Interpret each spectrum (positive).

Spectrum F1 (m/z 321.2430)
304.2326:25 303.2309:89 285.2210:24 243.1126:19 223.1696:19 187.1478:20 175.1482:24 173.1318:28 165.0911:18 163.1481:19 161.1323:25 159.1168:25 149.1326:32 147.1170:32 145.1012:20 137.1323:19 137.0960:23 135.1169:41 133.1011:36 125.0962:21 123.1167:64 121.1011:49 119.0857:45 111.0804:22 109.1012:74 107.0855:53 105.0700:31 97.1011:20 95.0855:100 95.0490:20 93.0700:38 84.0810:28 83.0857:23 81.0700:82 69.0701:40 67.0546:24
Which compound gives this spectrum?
Mass differences fit 2 H2O to 285.2210. By mass alone: 163.1481 C12H19+, 161.1323 C12H17+, 159.1168 C12H15+, 149.1326 C11H17+, 147.1170 C11H15+, 145.1012 C11H13+, 137.1323 C10H17+, 135.1169 C10H15+, 123.1167 C9H15+, 119.0857 C9H11+, 109.1012 C8H13+, 107.0855 C8H11+, 105.0700 C8H9+, 97.1011 C7H13+, 95.0855 C7H11+, 93.0700 C7H9+, 84.0810 C5H10N+, 83.0857 C6H11+, 81.0700 C6H9+, 69.0701 C5H9+, 67.0546 C5H7+. Often a marker: 84.0810 (lysine or pipecolate immonium); isomers are possible. Observed at 216 s.

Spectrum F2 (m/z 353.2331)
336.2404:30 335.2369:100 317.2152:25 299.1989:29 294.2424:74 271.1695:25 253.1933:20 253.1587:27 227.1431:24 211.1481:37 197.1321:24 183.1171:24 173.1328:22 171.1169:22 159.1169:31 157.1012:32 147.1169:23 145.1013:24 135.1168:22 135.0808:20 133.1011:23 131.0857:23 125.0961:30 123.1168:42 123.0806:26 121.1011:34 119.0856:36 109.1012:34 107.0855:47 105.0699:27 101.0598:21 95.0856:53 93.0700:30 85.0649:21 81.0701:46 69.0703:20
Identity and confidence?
By mass alone: 173.1328 C13H17+, 159.1169 C12H15+, 147.1169 C11H15+, 145.1013 C11H13+, 135.1168 C10H15+, 131.0857 C10H11+, 123.1168 C9H15+, 119.0856 C9H11+, 109.1012 C8H13+, 107.0855 C8H11+, 105.0699 C8H9+, 95.0856 C7H11+, 93.0700 C7H9+, 81.0701 C6H9+, 69.0703 C5H9+. Observed at 216 s.

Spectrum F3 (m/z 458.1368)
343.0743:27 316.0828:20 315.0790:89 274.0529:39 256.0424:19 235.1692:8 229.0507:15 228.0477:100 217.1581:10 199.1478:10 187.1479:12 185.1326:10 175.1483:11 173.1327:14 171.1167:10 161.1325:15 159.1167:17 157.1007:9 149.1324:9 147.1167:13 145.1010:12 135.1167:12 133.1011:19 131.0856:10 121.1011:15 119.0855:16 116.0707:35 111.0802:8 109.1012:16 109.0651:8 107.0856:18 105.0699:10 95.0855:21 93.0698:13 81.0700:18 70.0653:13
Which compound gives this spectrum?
Candidate ion formulas, none certain: C22H24N3O6S+ (100% of fragment height). By mass alone: 173.1327 C13H17+, 171.1167 C13H15+, 161.1325 C12H17+, 159.1167 C12H15+, 157.1007 C12H13+, 149.1324 C11H17+, 147.1167 C11H15+, 145.1010 C11H13+, 135.1167 C10H15+, 131.0856 C10H11+, 119.0855 C9H11+, 116.0707 C5H10NO2+, 109.1012 C8H13+, 107.0856 C8H11+, 105.0699 C8H9+, 95.0855 C7H11+, 93.0698 C7H9+, 81.0700 C6H9+, 70.0653 C4H8N+. Observed at 217 s.

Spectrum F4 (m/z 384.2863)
384.2854:57[C20H38N3O4+ precursor] 366.2266:4 349.2049:4 311.2212:8[C18H31O4+ (loss of C2H7N3)] 294.2137:5 293.2104:24[C18H29O3+ (loss of C2H9N3O)] 275.2012:6[C18H27O2+] 223.1329:3 211.1320:6[C12H19O3+] 193.1215:5[C12H17O2+] 181.1223:3 163.1122:5[C11H15O+] 159.1168:4 157.1010:3 149.0964:4 145.1013:4[C11H13+] 135.1172:4[C10H15+] 135.0806:3 133.1010:4 131.0857:3 123.0805:4 121.1014:5 119.0856:5[C9H11+] 111.0805:4 109.1011:6[C8H13+] 107.0856:6[C8H11+] 105.0701:3 97.1013:3 95.0855:8[C7H11+] 93.0701:4 83.0857:5[C6H11+] 81.0702:8[C6H9+] 79.0545:4 74.0716:100 67.0547:4 57.0451:5[C2H5N2+]
What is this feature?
Best ion formula, uncertain: C20H38N3O4+. (p = 0.50). Observed at 217 s.

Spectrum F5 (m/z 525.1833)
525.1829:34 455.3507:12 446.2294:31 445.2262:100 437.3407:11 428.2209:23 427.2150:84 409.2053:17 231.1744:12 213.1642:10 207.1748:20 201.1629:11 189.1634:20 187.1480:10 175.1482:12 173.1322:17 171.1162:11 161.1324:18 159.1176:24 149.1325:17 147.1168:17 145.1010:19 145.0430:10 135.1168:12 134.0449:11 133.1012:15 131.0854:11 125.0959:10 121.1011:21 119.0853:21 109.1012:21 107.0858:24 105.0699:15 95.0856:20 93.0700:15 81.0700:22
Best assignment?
Mass differences fit SO3 to 445.2262. By mass alone: 173.1322 C13H17+, 161.1324 C12H17+, 159.1176 C12H15+, 149.1325 C11H17+, 147.1168 C11H15+, 145.1010 C11H13+, 135.1168 C10H15+, 131.0854 C10H11+, 119.0853 C9H11+, 109.1012 C8H13+, 107.0858 C8H11+, 105.0699 C8H9+, 95.0856 C7H11+, 93.0700 C7H9+, 81.0700 C6H9+. Observed at 218 s.

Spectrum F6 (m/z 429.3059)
412.2940:9 411.2890:24 393.2787:14 319.2268:9 269.1905:8[C19H25O+] 243.1733:7 229.1589:11[C16H21O+] 217.1588:8[C15H21O+] 215.1428:7[C15H19O+] 187.1481:9[C14H19+] 185.1327:9[C14H17+] 173.1328:10[C13H17+] 171.1167:9[C13H15+] 161.1326:10[C12H17+] 159.1168:17[C12H15+] 157.1013:11[C12H13+] 149.1324:8[C11H17+] 149.0962:8[C10H13O+] 147.1166:15[C11H15+] 145.1012:13[C11H13+] 144.1019:9[C7H14NO2+] 143.0857:7[C11H11+] 135.1167:10[C10H15+] 133.1012:16 123.0804:13[C8H11O+] 121.1013:15 119.0855:16[C9H11+] 118.0863:100[C5H12NO2+] 114.0663:9[C4H8N3O+] 109.1014:13[C8H13+] 107.0855:17[C8H11+] 105.0700:10[C8H9+] 95.0855:25[C7H11+] 93.0699:12[C7H9+] 81.0701:18[C6H9+] 69.0703:7[C5H9+]
Annotation?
Best ion formula, uncertain: C21H41N4O5+. This spectrum alone may not be enough to confirm it. (p = 0.54). Observed at 218 s.

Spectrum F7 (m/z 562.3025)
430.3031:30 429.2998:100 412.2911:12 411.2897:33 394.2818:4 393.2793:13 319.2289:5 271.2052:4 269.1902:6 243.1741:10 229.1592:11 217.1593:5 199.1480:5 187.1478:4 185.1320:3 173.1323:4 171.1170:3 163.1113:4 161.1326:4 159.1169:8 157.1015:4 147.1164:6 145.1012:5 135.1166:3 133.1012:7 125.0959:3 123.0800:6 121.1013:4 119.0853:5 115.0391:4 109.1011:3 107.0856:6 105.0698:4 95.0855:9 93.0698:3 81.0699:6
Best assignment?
Likely formula C27H44O9S ([M+NH4]+, ion C27H48NO9S+). Observed at 218 s.

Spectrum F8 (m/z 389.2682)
389.2716:16[C24H37O4+ precursor] 372.2617:28 371.2583:100[C24H35O3+ (loss of H2O)] 354.2510:31 353.2477:93[C24H33O2+ (loss of 2 H2O)] 336.2416:9 335.2370:30[C24H31O+ (loss of 3 H2O)] 317.2272:11[C24H29+ (loss of H8O4)] 259.1695:9[C17H23O2+] 245.1539:11[C16H21O2+] 229.1590:9[C16H21O+] 225.1639:12[C17H21+] 211.1482:18[C16H19+] 199.1480:9[C15H19+] 197.1324:14[C15H17+] 185.1325:10[C14H17+] 183.1169:9[C14H15+] 173.1324:10[C13H17+] 171.1169:11[C13H15+] 159.1169:22[C12H15+] 157.1013:17[C12H13+] 147.1169:14[C11H15+] 145.1012:19[C11H13+] 135.1169:9[C10H15+] 133.1012:12 131.0856:12[C10H11+] 121.1012:16 119.0854:14[C9H11+] 109.1012:11[C8H13+] 107.0855:17[C8H11+] 105.0699:13[C8H9+] 101.0597:11[C5H9O2+] 95.0855:27[C7H11+] 93.0699:13[C7H9+] 85.0649:19[C5H9O+] 81.0700:19[C6H9+]
What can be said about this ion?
Likely CC(CCC(=O)O)C1CCC2C3C(O)C(O)C4CC(O)CCC4(C)C3CC(O)C12C or a close isomer (C24H40O6, [M+H-2H2O]+). Likely class: Steroids and steroid derivatives. (p = 0.83). Observed at 219 s.
Candidates, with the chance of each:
- 3beta,7alpha,12alpha-Trihydroxychol-5-en-24-oic Acid, CC(CCC(=O)O)C1CCC2C3C(O)C=C4CC(O)CCC4(C)C3CC(O)C12C as [M+H-H2O]+: 11%
- CC(CCC(=O)O)C1CCC2C3C(O)C(O)C4CC(O)CCC4(C)C3CC(O)C12C as [M+H-2H2O]+: 5%
- CC(CCC(=O)O)C1CCC2C3C(=O)C(O)C4CC(O)CCC4(C)C3CCC12C as [M+H-H2O]+: 4%
- none of these: 80%

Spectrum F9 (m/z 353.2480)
353.2499:100[C24H33O2+ precursor] 335.2379:20[C24H31O+ (loss of H2O)] 299.1983:11 294.2420:46 277.2161:10[C18H29O2+ (loss of C6H4)] 276.2317:12 271.1684:10[C18H23O2+ (loss of C6H10)] 253.1578:7[C18H21O+] 225.1636:7[C17H21+] 211.1480:11[C16H19+] 199.1478:7[C15H19+] 197.1322:13[C15H17+] 185.1318:8[C14H17+] 183.1163:7[C14H15+] 171.1172:7[C13H15+] 159.1168:13[C12H15+] 157.1010:16[C12H13+] 147.1168:8[C11H15+] 145.1010:13[C11H13+] 143.0856:10[C11H11+] 135.1166:7[C10H15+] 133.1012:9 131.0857:8[C10H11+] 125.0960:8[C8H13O+] 123.1167:12[C9H15+] 123.0805:8[C8H11O+] 121.1013:14 119.0855:11[C9H11+] 109.1011:12[C8H13+] 107.0856:15[C8H11+] 105.0700:11[C8H9+] 95.0855:19[C7H11+] 93.0699:14[C7H9+] 83.0858:8[C6H11+] 81.0700:24[C6H9+] 69.0703:7[C5H9+]
Annotation?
Best ion formula, uncertain: C24H33O2+. A better scan would help confirm this. (p = 0.79). Observed at 219 s.

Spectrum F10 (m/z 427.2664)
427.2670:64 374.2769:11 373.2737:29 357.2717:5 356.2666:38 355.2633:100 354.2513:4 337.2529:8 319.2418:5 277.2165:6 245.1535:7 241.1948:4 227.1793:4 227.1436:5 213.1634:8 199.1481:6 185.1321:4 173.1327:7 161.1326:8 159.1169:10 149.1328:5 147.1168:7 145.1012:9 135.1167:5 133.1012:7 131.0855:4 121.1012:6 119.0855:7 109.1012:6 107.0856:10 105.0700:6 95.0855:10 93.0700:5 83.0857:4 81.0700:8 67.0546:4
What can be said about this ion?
Ion formula C21H40NaO7+; adduct and structure open. Another ion of the same compound would help confirm this. Observed at 219 s.

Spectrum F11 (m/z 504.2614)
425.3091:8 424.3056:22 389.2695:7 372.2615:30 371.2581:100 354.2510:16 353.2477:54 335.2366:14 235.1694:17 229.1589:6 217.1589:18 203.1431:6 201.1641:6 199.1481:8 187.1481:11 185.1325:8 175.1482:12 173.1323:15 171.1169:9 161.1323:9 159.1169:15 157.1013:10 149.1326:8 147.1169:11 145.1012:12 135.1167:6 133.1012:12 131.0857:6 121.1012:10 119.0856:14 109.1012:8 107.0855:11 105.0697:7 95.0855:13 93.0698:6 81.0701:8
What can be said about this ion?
Ion formula C24H42NO8S+; adduct and structure open. Observed at 219 s.

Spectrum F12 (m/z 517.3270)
499.3163:15 481.3055:21 464.2803:16[C26H42NO4S+ (loss of 2 H2O + NH3)] 382.2010:10 373.2740:12[C24H37O3+] 355.2635:31[C24H35O2+] 327.2065:20 316.1904:41 310.1792:61 298.1795:30[C16H26O5+•] 244.1698:34[C16H22NO+] 226.1594:11[C16H20N+] 222.1579:15 221.1536:93[C14H21O2+] 199.1479:13[C15H19+] 185.1328:11[C14H17+] 180.0811:16[C13H10N+] 175.1483:62[C13H19+] 173.1324:19[C13H17+] 171.1166:11[C13H15+] 161.1322:12[C12H17+] 159.1171:18[C12H15+] 147.1168:13[C11H15+] 145.1009:21[C11H13+] 144.0807:100[C10H10N+] 135.1165:13[C10H15+] 133.1008:14 130.0650:11[C9H8N+] 121.1010:18 119.0854:25[C9H11+] 109.1011:12[C8H13+] 107.0853:19[C8H11+] 105.0697:13[C8H9+] 95.0854:17[C7H11+] 93.0700:14[C7H9+] 81.0701:17[C6H9+]
What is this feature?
Best ion formula, uncertain: C26H49N2O6S+. A better scan would help confirm this. (p = 0.66). Observed at 220 s.

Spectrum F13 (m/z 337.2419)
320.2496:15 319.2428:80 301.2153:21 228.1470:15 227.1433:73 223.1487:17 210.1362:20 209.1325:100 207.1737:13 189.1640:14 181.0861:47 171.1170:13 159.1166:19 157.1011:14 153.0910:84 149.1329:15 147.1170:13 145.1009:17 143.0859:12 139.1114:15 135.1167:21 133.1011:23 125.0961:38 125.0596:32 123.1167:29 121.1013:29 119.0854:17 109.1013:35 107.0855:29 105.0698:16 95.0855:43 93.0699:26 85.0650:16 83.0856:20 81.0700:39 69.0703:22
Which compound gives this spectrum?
By mass alone: 159.1166 C12H15+, 149.1329 C11H17+, 147.1170 C11H15+, 145.1009 C11H13+, 135.1167 C10H15+, 123.1167 C9H15+, 119.0854 C9H11+, 109.1013 C8H13+, 107.0855 C8H11+, 105.0698 C8H9+, 95.0855 C7H11+, 93.0699 C7H9+, 83.0856 C6H11+, 81.0700 C6H9+, 69.0703 C5H9+. Observed at 220 s.

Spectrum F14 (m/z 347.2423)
311.2211:10[C18H31O4+ (loss of 2 H2O)] 294.2139:23 293.2105:100[C18H29O3+ (loss of 3 H2O)] 276.2034:16 275.2001:71[C18H27O2+ (loss of H8O4)] 265.2159:9[C17H29O2+ (loss of CH6O4)] 257.1897:12[C18H25O+ (loss of H10O5)] 247.2057:6[C17H27O+] 239.1793:7 177.1275:6[C12H17O+] 173.1327:7[C13H17+] 173.1174:7[C9H17O3+] 167.1067:10[C10H15O2+] 159.1168:8[C12H15+] 153.0910:12[C9H13O2+] 149.0961:9[C10H13O+] 147.1168:12[C11H15+] 145.1011:10[C11H13+] 139.1116:6[C9H15O+] 135.1167:9[C10H15+] 133.1012:14 131.0855:9[C10H11+] 121.1012:17 119.0855:8[C9H11+] 109.1012:17[C8H13+] 107.0855:11[C8H11+] 105.0700:6[C8H9+] 97.1012:6[C7H13+] 95.0855:20[C7H11+] 93.0699:12[C7H9+] 91.0542:8[C7H7+] 83.0857:8[C6H11+] 81.0700:24[C6H9+] 79.0544:6[C6H7+] 69.0702:8[C5H9+] 67.0546:14[C5H7+]
What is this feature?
Likely formula C18H34O6 ([M+H]+, ion C18H35O6+). Likely class: Fatty Acyls. (p = 1.00). Observed at 221 s.
Candidates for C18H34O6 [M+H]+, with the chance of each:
- Phloionic acid, O=C(O)CCCCCCCC(O)C(O)CCCCCCCC(=O)O: 30%
- none of these: 70%

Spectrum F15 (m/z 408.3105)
374.2773:8 373.2738:29[C24H37O3+ (loss of H2O + NH3)] 356.2666:29 355.2634:100[C24H35O2+ (loss of 2 H2O + NH3)] 337.2520:5[C24H33O+ (loss of H9NO3)] 319.2417:4 313.2150:4[C21H29O2+ (loss of C3H13NO2)] 261.1845:3 247.1691:3 245.1536:4 241.1949:5 227.1792:5 227.1442:2 215.1796:3 213.1638:9[C16H21+] 201.1637:3 199.1481:4[C15H19+] 185.1324:3 173.1324:2 161.1326:3 159.1169:6[C12H15+] 157.1009:2 147.1167:3 145.1011:5[C11H13+] 135.1169:3 133.1011:4 131.0854:2 121.1012:3 119.0855:5[C9H11+] 109.1011:2 107.0854:5[C8H11+] 105.0698:4[C8H9+] 101.0597:2 95.0855:4 93.0700:2 81.0701:5[C6H9+]
What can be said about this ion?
[M+NH4]+ of C24H38O4; a weak lead is 7alpha-hydroxy-3-oxo-5beta-cholan-24-oate, CC(CCC(=O)O)C1CCC2C3C(O)CC4CC(=O)CCC4(C)C3CCC12C or something close to it. Likely class: Steroids and steroid derivatives. (p = 0.69). Observed at 221 s.
Candidates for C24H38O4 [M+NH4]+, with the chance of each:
- Apocholic acid, CC(CCC(=O)O)C1CCC2=C3CCC4CC(O)CCC4(C)C3CC(O)C21C: 30%
- 7alpha-hydroxy-3-oxo-5beta-cholan-24-oate, CC(CCC(=O)O)C1CCC2C3C(O)CC4CC(=O)CCC4(C)C3CCC12C: 12%
- none of these: 58%

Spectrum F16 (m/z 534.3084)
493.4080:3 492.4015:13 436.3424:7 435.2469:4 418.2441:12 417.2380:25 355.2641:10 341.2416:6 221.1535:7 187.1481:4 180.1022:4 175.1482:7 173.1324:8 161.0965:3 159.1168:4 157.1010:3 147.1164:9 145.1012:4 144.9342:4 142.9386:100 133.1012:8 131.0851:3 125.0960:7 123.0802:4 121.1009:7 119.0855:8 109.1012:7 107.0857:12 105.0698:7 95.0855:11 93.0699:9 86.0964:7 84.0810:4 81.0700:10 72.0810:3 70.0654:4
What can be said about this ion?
By mass alone: 173.1324 C13H17+, 147.1164 C11H15+, 119.0855 C9H11+, 109.1012 C8H13+, 107.0857 C8H11+, 105.0698 C8H9+, 95.0855 C7H11+, 93.0699 C7H9+, 86.0964 C5H12N+, 81.0700 C6H9+. Observed at 223 s.

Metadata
Organism or sample type: Mus musculus
MS platform: Q Exactive
Preparation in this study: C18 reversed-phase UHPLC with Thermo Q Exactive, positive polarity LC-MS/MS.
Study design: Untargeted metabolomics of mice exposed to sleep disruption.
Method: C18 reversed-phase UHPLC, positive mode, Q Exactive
Treatment: sleep disruption (group not specified)
Strain: C57BL/6N
Title: ONR MouseStudy
Tags: Sleep disruption
